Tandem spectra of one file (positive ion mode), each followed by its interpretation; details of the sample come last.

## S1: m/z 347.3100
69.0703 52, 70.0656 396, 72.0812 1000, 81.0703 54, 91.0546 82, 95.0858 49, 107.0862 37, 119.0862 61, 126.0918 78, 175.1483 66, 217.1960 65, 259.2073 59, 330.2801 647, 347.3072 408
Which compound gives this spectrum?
By mass alone: 126.0918 C7H12NO+, 119.0862 C9H11+, 91.0546 C7H7+, 81.0703 C6H9+, 72.0812 C4H10N+, 70.0656 C4H8N+, 69.0703 C5H9+. Commonly read as 70.0656 (proline immonium), though other structures fit. Observed at 295 s.

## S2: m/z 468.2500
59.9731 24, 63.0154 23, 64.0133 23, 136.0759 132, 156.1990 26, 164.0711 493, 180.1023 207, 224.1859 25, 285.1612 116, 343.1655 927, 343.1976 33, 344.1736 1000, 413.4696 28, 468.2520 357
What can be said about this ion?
Formula candidates: C26H34N3O5+ (score 0.69, explains 77%). Top candidate: [M+H]+ of C26H33N3O5. Assuming C26H34N3O5+: assigned ions: 343.1655 C19H23N2O4+, 285.1612 C17H21N2O2+, 180.1023 C10H14NO2+, 164.0711 C9H10NO2+, 136.0759 C8H10NO+. Observed at 304 s.

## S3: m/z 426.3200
81.0703 63 [C6H9+], 105.0701 42 [C8H9+], 119.0856 54 [C9H11+], 121.9096 41, 133.1015 56 [C10H13+], 213.1632 64 [C16H21+], 235.9611 42, 245.1549 48, 326.1722 44, 327.7590 55, 355.2648 1000 [C24H35O2+ (H9NO3 lost)], 356.2675 65, 373.2744 245 [C24H37O3+ (2 H2O + NH3 lost)], 408.1763 65, 409.1856 173
Identity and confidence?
Likely cholic acid, CC(CCC(=O)O)C1CCC2C3C(O)CC4CC(O)CCC4(C)C3CC(O)C12C or a close isomer (C24H40O5, [M+NH4]+). Likely class: Steroids and steroid derivatives. Observed at 293 s.
Candidates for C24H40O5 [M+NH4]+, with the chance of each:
38% cholic acid, CC(CCC(=O)O)C1CCC2C3C(O)CC4CC(O)CCC4(C)C3CC(O)C12C
5% 6a,12a-Dihydroxylithocholic acid, CC(CCC(=O)O)C1CCC2C3CC(O)C4CC(O)CCC4(C)C3CC(O)C12C
4% avicholic acid, CC(CCC(=O)O)C1C(O)CC2C3C(O)CC4CC(O)CCC4(C)C3CCC21C
53% other

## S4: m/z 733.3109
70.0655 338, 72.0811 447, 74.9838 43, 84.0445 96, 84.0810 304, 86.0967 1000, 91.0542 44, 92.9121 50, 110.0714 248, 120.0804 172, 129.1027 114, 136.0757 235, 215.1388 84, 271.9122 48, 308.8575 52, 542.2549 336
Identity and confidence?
By mass alone: 136.0757 C8H10NO+, 129.1027 C6H13N2O+, 120.0804 C8H10N+, 110.0714 C5H8N3+, 86.0967 C5H12N+, 84.0810 C5H10N+, 84.0445 C4H6NO+, 72.0811 C4H10N+, 70.0655 C4H8N+. Commonly read as 136.0757 (tyrosine immonium), 120.0804 (phenylalanine immonium), 110.0714 (histidine immonium), though other structures fit. Observed at 300 s.

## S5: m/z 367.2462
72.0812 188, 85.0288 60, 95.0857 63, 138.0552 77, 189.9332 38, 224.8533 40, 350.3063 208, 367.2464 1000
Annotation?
By mass alone: 138.0552 C7H8NO2+, 95.0857 C7H11+, 85.0288 C4H5O2+, 72.0812 C4H10N+. Observed at 295 s.

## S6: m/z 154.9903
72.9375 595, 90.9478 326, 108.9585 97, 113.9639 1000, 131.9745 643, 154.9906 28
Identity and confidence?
Likely inorganic or metal-containing ion. Observed at 307 s.

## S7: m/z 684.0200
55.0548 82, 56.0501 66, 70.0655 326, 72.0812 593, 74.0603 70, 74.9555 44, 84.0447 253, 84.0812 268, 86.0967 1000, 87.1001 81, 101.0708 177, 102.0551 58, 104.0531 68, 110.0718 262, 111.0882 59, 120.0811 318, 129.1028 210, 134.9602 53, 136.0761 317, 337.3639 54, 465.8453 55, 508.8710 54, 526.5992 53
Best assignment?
By mass alone: 136.0761 C8H10NO+, 129.1028 C6H13N2O+, 120.0811 C8H10N+, 102.0551 C4H8NO2+, 101.0708 C4H9N2O+, 86.0967 C5H12N+, 84.0812 C5H10N+, 84.0447 C4H6NO+, 74.0603 C3H8NO+, 72.0812 C4H10N+, 70.0655 C4H8N+, 56.0501 C3H6N+, 55.0548 C4H7+. Commonly read as 136.0761 (tyrosine immonium), 120.0811 (phenylalanine immonium), 86.0967 (leucine or isoleucine immonium), though other structures fit. Observed at 293 s.

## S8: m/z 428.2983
75.0267 1000 [C3H7S+], 81.0703 49 [C6H9+], 92.0531 283 [C3H10NS+], 93.0702 46 [C7H9+], 95.0857 43 [C7H11+], 105.0701 45 [C8H9+], 107.0857 63 [C8H11+], 119.0860 48 [C9H11+], 121.1013 21, 131.0860 55 [C10H11+], 133.1016 38, 135.1171 37, 147.1171 49 [C11H15+], 148.0038 88, 149.0967 38, 159.1174 83 [C12H15+], 174.0951 122 [C8H16NOS+], 175.1120 23, 185.1331 48 [C14H17+], 197.1336 23, 199.1493 75 [C15H19+], 209.1332 122 [C16H17+], 211.1481 47 [C16H19+], 213.1644 92 [C16H21+], 225.1630 23, 227.1440 89 [C16H19O+], 227.1794 74 [C17H23+], 241.1961 65 [C18H25+], 243.1755 21, 295.2415 38, 309.2583 34, 319.2423 174 [C24H31+], 337.2533 307 [C24H33O+ (C3H9NS lost)], 338.2541 21, 380.2957 50 [C26H38NO+ (CH4S lost)], 428.2983 422 [precursor]
What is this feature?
Ion formula probably C27H42NOS+. Observed at 303 s.
Candidates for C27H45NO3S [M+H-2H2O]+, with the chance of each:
19% CSCCNC(=O)CCC(C)C1CCC2C3C=CC4CC(O)CCC4(C)C3CC(O)C12C (in silico)
81% other

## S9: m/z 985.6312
69.0705 20, 70.0655 172 [C4H8N+], 72.0812 147 [C4H10N+], 84.0446 124 [C4H6NO+], 84.0810 108 [C5H10N+], 86.0967 247 [C5H12N+], 101.0712 28, 110.0709 29, 120.0809 80 [C8H10N+], 129.1028 74 [C6H13N2O+], 136.0762 83 [C8H10NO+], 138.0548 43 [C7H8NO2+], 159.0927 21, 387.3845 23, 504.3124 1000, 505.3159 113
Identity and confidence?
Ion formula probably C54H94N2NaO8S2+. This ion alone may not settle the call. Observed at 305 s.

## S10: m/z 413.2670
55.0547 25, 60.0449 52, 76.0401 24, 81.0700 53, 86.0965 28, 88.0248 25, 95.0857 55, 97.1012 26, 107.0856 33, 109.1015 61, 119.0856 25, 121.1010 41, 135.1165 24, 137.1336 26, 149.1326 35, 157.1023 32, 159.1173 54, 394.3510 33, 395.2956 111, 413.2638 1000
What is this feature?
By mass alone: 159.1173 C12H15+, 149.1326 C11H17+, 135.1165 C10H15+, 121.1010 C9H13+, 119.0856 C9H11+, 109.1015 C8H13+, 107.0856 C8H11+, 97.1012 C7H13+, 95.0857 C7H11+, 86.0965 C5H12N+, 81.0700 C6H9+, 76.0401 C2H6NO2+, 60.0449 C2H6NO+, 55.0547 C4H7+. Commonly read as 86.0965 (leucine or isoleucine immonium), though other structures fit. Observed at 306 s.

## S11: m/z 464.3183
75.0267 1000 [C3H7S+], 81.0702 69 [C6H9+], 92.0530 320 [C3H10NS+], 93.0702 65 [C7H9+], 95.0857 39, 107.0857 65 [C8H11+], 121.1017 29, 126.0223 141 [C2H8NO3S+], 131.0859 59 [C10H11+], 135.1171 26, 145.1014 30, 147.1174 72 [C11H15+], 159.1172 74 [C12H15+], 161.1324 33, 174.0961 129, 185.1329 36, 187.1486 28, 199.1486 85 [C15H19+], 201.1635 59 [C15H21+], 208.0641 39, 209.1330 145 [C16H17+], 211.1493 35, 213.1639 137 [C16H21+], 223.1499 27, 225.1651 27, 227.1435 143 [C16H19O+], 227.1792 121 [C17H23+], 241.1960 34, 319.2440 198, 320.2456 29, 337.2528 382 [C24H33O+], 338.2566 70, 380.2969 38, 428.2988 609 [C27H42NOS+ (2 H2O lost)], 429.3021 114, 446.3100 100 [C27H44NO2S+ (H2O lost)]
What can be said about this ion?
[M+H-H2O]+ of C27H47NO4S; best candidate, uncertain: CSCCNC(=O)CCC(C)C1CCC2C3C(O)CC4CC(O)CCC4(C)C3CC(O)C12C. Likely class: Steroids and steroid derivatives. Observed at 304 s.
Candidates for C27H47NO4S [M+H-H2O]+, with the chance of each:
57% CSCCNC(=O)CCC(C)C1CCC2C3C(O)CC4CC(O)CCC4(C)C3CC(O)C12C
9% CSCCNC(=O)CCC(C)C1CCC2C3C(O)C(O)C4CC(O)CCC4(C)C3CCC12C
34% other

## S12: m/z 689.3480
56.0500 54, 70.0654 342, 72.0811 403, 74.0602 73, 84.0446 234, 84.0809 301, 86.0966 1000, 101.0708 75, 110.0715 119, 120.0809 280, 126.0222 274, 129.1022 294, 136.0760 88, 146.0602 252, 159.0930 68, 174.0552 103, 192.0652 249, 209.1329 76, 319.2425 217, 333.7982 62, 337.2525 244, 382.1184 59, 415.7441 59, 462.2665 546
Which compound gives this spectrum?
By mass alone: 136.0760 C8H10NO+, 120.0809 C8H10N+, 110.0715 C5H8N3+, 101.0708 C4H9N2O+, 86.0966 C5H12N+, 84.0809 C5H10N+, 84.0446 C4H6NO+, 74.0602 C3H8NO+, 72.0811 C4H10N+, 70.0654 C4H8N+, 56.0500 C3H6N+. Commonly read as 120.0809 (phenylalanine immonium), 86.0966 (leucine or isoleucine immonium), 84.0809 (lysine or pipecolate immonium), though other structures fit. Observed at 297 s.

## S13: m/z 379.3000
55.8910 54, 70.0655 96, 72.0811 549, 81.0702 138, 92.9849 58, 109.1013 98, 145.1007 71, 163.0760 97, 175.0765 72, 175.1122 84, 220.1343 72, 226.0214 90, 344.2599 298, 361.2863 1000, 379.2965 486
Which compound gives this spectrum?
By mass alone: 145.1007 C11H13+, 109.1013 C8H13+, 81.0702 C6H9+, 72.0811 C4H10N+, 70.0655 C4H8N+. Observed at 306 s.

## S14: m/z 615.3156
70.0656 27, 72.0810 29, 84.0809 22, 86.0967 43 [C5H12N+], 146.0577 105 [C7H9NNaO+], 147.0656 24, 188.0688 34, 190.0840 33, 202.0841 696 [C10H13NNaO2+], 203.0873 34, 281.1636 35, 313.1523 1000, 314.1562 56, 325.1527 352 [C17H22N2NaO3+], 326.1557 31, 490.2306 28, 615.3177 108 [precursor]
What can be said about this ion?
[M+Na]+ of C33H44N4O6, probably Urobilinogen, CCC1=C(C)C(Cc2[nH]c(Cc3[nH]c(CC4NC(=O)C(C)=C4CC)c(C)c3CCC(=O)O)c(CCC(=O)O)c2C)NC1=O. Likely class: Tetrapyrroles and derivatives. Observed at 299 s.
Candidates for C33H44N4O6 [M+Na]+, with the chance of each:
73% Urobilinogen, CCC1=C(C)C(Cc2[nH]c(Cc3[nH]c(CC4NC(=O)C(C)=C4CC)c(C)c3CCC(=O)O)c(CCC(=O)O)c2C)NC1=O
8% CCC1=C(C)C(Cc2[nH]c(Cc3[nH]c(CC4NC(=O)C(CC)=C4C)c(C)c3CCC(=O)O)c(CCC(=O)O)c2C)NC1=O
19% other

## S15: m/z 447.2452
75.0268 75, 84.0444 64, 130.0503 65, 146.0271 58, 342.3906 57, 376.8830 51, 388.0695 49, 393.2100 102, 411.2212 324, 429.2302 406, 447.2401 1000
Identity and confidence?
By mass alone: 130.0503 C5H8NO3+, 84.0444 C4H6NO+. Commonly read as 84.0444 (glutamate or glutamine fragment), though other structures fit. Observed at 293 s.

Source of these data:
Organism: Mus musculus
MS platform: Q Exactive
Sample: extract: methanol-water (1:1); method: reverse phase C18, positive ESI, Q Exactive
Project: ABX 3D Mouse Plates 1-16
Repository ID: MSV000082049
